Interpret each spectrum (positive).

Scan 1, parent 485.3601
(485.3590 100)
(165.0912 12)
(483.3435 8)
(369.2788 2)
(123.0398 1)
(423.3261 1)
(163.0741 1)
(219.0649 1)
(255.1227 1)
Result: Fragments with one fitting formula: 165.0912 C10H13O2+. Candidate ion formulas, none certain: C26H49N2O6+ (83% of fragment height). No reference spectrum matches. Retention 603 s.

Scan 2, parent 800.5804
(184.0734 100) = C5H15NO4P+
(621.4847 63) = C34H70O7P+
(146.9818 59)
(745.4786 45)
(599.5034 20) = C39H67O4+
(622.4910 18)
(746.4813 15)
(782.5687 8) = C44H81NO8P+ loss of H2O
(86.0966 7) = C5H12N+
(600.5067 6)
(783.5740 6)
(185.0769 6)
(263.2351 4)
(465.2396 3)
Result: A weak lead: PC 36:3;O, C44H82NO9P, [M+H]+. Retention 582 s.

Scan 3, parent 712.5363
(260.2373 100) = C18H30N+
(532.4719 23) = C34H62NO3+
(261.2394 21)
(278.2475 13) = C18H32NO+
(248.2372 12) = C17H30N+
(514.4618 10) = C34H60NO2+
(231.2105 10) = C17H27+
(575.5026 9) = C37H67O4+
(533.4760 9)
(694.5251 8) = C40H72NO8+ loss of H2O
(243.2108 6) = C18H27+
(516.4778 5) = C34H62NO2+
(515.4655 4)
(695.5310 4)
(502.4609 4) = C33H60NO2+
(272.2579 4) = C16H34NO2+
(262.2498 3)
Result: A weak lead: HexCer 34:3;O3, C40H73NO9, [M+H]+. Retention 577 s.

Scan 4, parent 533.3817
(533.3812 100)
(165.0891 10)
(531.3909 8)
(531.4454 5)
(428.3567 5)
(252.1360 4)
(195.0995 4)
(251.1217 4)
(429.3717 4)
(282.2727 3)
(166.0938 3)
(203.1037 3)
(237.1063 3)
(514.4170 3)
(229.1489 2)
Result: Best ion formula, uncertain: C32H53O6+. A better scan would help confirm this. Retention 587 s.

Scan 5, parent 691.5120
(691.5118 100) = C39H72NaO8+ precursor
(353.2306 11) = C18H34NaO5+
(409.2565 10) = C21H38NaO6+
(689.4954 4)
(260.2389 3)
(410.2574 3)
(339.2915 2)
(354.2306 2)
(575.5025 2)
(597.4855 1)
(306.2771 1)
(278.2506 1)
(248.2381 1)
(688.4915 1)
(307.2805 1)
Result: Best ion formula, uncertain: C39H72NaO8+. Retention 577 s.

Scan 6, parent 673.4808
(575.5032 100) = C37H67O4+ loss of H3PO4
(576.5051 48)
(263.2370 13) = C18H31O+
(573.4833 11)
(95.0850 10) = C7H11+
(577.5097 10)
(109.1015 9) = C8H13+
(155.0095 9) = C3H8O5P+
(313.2773 9)
(337.2707 9)
(670.4584 8)
(239.2386 7)
(671.4708 7)
(81.0688 7)
(574.4898 5)
(123.1166 4)
(69.0715 4)
(184.0738 3)
(163.1498 3)
(280.1689 3)
(393.2322 3)
(670.9653 3)
(367.1716 3)
Result: Likely formula C37H69O8P ([M+H]+, ion C37H70O8P+). A better scan would help confirm this. Retention 562 s.

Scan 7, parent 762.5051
(184.0732 100)
(457.2326 79) = C21H39NaO7P+
(458.2371 18)
(762.5048 10) = C41H74NNaO8P+ precursor
(426.2378 10) = C20H38NNaO5P+
(337.2746 9) = C21H37O3+
(760.5855 7)
(185.0761 6)
(120.9657 5)
(618.5182 5)
(439.2227 4)
(459.2375 3)
(195.0029 3)
Result: The ion is C41H74NNaO8P+. Class: Glycerophospholipids. Retention 608 s.

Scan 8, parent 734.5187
(552.4992 100) = C34H66NO4+
(280.2641 42) = C18H34NO+
(570.5087 39) = C34H68NO5+
(553.5023 38)
(262.2538 29)
(184.0728 28) = C10H11NNaO+
(734.5182 26) = C40H73NNaO9+ precursor
(534.4906 18)
(298.2744 17) = C18H36NO2+
(571.5127 16)
(272.2592 10)
(281.2659 9)
(554.5060 8)
(535.4902 7)
(263.2425 7)
(245.2247 6)
(306.2803 6)
(316.2825 5)
(299.2784 5)
(516.4799 4)
(314.2730 3)
(731.5038 3)
Result: A weak lead: HexCer 34:3;O3, C40H73NO9, [M+Na]+. This ion alone may not settle the call. Retention 580 s.

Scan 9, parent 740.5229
(306.2790 100) = C20H36NO+
(737.5369 48)
(307.2823 24)
(337.2741 16) = C21H37O3+
(738.5405 16)
(736.5336 9)
(338.2779 4)
(184.0731 3)
Result: [M+H]+ of C41H74NO8P; probably LNAPE 18:2/N-18:2, CCCCCC=CCC=CCCCCCCCC(=O)NCCOP(=O)(O)OCC(O)COC(=O)CCCCCCCC=CCC=CCCCCC or a near isomer. Class: Glycerophospholipids. Retention 598 s.
Chance of each structure for C41H74NO8P [M+H]+: LNAPE 18:2/N-18:2, CCCCCC=CCC=CCCCCCCCC(=O)NCCOP(=O)(O)OCC(O)COC(=O)CCCCCCCC=CCC=CCCCCC (0.70); not listed (0.30)

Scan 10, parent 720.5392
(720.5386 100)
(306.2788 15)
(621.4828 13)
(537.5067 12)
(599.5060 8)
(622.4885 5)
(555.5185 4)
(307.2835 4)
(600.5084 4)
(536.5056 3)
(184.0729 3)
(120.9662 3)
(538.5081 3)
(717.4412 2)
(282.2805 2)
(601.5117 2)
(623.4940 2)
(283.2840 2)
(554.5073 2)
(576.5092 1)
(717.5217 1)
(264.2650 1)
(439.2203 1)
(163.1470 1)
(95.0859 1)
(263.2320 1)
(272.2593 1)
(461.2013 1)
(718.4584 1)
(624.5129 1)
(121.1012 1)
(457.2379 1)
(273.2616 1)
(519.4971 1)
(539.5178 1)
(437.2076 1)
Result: The ion is C40H75NNaO8+. This ion alone may not settle the call. Retention 615 s.

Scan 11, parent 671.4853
(671.4868 100) = C39H68NaO7+ precursor
(601.4442 44)
(575.5001 34)
(573.4892 17) = C37H65O4+ loss of C2H3NaO3
(576.5077 17)
(602.4495 16)
(669.4705 15)
(574.4930 10)
(184.0717 10)
(623.4255 9)
(95.0853 8) = C7H11+
(335.2205 7) = C20H31O4+
(311.2945 7) = C20H39O2+
(313.2734 6) = C19H37O3+
(391.2455 6) = C21H36NaO5+
(155.0097 5)
(337.2761 5)
(263.2319 5)
(109.1009 5) = C8H13+
(123.1187 5)
(312.3030 5)
(283.2637 4) = C18H35O2+
(237.1109 4)
(149.1320 4) = C11H17+
(317.2081 3) = C18H30NaO3+
(235.1283 3)
(603.4449 3)
(624.4200 3)
(253.1380 3)
(668.6223 3)
(318.2586 3)
(111.1197 2)
(336.2283 2)
(163.1507 2)
(571.4720 2) = C37H63O4+
(261.2244 2)
Result: Best ion formula, uncertain: C39H68NaO7+. A better scan would help confirm this. Retention 597 s.

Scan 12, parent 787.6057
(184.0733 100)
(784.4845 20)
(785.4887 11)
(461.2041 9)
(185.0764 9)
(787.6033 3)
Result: Best ion formula, uncertain: C44H85NO8P+. Class: Glycerophospholipids. What was isolated is the M+1 isotope of that ion. Retention 625 s.

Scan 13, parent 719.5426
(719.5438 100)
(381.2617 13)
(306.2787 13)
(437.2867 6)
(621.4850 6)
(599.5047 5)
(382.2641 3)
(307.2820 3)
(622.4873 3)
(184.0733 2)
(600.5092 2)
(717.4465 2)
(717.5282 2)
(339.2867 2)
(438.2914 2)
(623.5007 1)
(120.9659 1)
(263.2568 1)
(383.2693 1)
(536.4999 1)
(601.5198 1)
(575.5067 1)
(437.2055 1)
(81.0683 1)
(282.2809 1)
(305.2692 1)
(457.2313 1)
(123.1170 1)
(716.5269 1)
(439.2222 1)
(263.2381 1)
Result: Best ion formula, uncertain: C39H77NO8P+. What was isolated is the M+1 isotope of that ion. Retention 618 s.

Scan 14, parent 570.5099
(280.2634 100) = C18H34NO+
(552.4982 93) = C34H66NO4+ loss of H2O
(262.2529 85) = C18H32N+
(298.2738 65) = C18H36NO2+
(553.5037 42)
(272.2577 33) = C16H34NO2+
(534.4922 22)
(263.2419 21)
(535.4946 17)
(133.1006 15) = C10H13+
(299.2809 14)
(95.0874 14)
(245.2279 13)
(281.2678 13)
(554.5090 11)
(516.4861 10)
(97.1003 9) = C7H13+
(316.2834 9) = C18H38NO3+
(570.5021 9) = C34H68NO5+ precursor
(250.2525 8) = C17H32N+
(107.0857 8) = C8H11+
(567.6264 8)
(264.2383 8)
(123.0421 7)
(181.0833 7)
(135.1171 7) = C10H15+
(177.0914 7) = C11H13O2+
(83.0861 7) = C6H11+
(311.3121 7)
(567.4035 6)
(356.2792 6) = C20H38NO4+
(149.1305 6)
(283.2810 6)
(219.2085 6)
(237.2237 6)
(147.1167 6) = C11H15+
Result: Likely formula C34H67NO5 ([M+H]+, ion C34H68NO5+). Retention 626 s.

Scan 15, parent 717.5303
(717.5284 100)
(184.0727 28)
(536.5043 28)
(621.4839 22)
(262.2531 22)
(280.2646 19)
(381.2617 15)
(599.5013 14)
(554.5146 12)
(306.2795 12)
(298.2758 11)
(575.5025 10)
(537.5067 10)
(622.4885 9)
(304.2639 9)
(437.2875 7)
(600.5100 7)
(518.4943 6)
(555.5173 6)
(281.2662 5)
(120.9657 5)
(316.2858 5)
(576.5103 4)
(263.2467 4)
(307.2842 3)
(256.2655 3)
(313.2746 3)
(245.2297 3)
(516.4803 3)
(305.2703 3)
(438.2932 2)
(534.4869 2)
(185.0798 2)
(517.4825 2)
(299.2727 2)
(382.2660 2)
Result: Precursor loses C2H8NO4P to 576.5103. No formula scored well. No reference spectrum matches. Retention 596 s.

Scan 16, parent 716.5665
(264.2683 100) = C18H34N+
(304.2628 82) = C20H34NO+
(262.2523 50) = C18H32N+
(621.4848 48)
(599.5016 30) = C39H67O4+
(252.2686 22) = C17H34N+
(305.2661 20)
(518.4949 19)
(306.2778 17) = C20H36NO+
(622.4868 15)
(282.2788 14) = C18H36NO+
(280.2638 14) = C18H34NO+
(265.2746 13)
(600.5082 12)
(120.9647 12)
(536.5052 12)
(519.4946 11)
(263.2532 8)
(516.4840 8)
(184.0720 8)
(534.4853 8)
(272.2560 7)
(95.0858 7) = C7H11+
(253.2706 7)
(537.5067 7)
(437.2056 6)
(245.2271 6) = C18H29+
(506.4913 6) = C33H64NO2+
(520.5060 6)
(437.2891 5)
(698.5607 5)
(381.2592 5)
(517.4819 5) = C31H65O5+
(575.5007 5)
(439.2301 5)
(313.2790 4)
Result: Likely formula C40H77NO9 ([M+H]+, ion C40H78NO9+). Class: Sphingolipids. Retention 623 s.

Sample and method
Source given for the study: food metagenome
Instrument: maXis
Preparation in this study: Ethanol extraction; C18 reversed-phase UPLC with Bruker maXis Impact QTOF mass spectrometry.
Method: C18 RP-UPLC, Bruker maXis Impact QTOF
Material: food
Extract: ethanol
Study: ONR - Human Diet - QTOF
Accession: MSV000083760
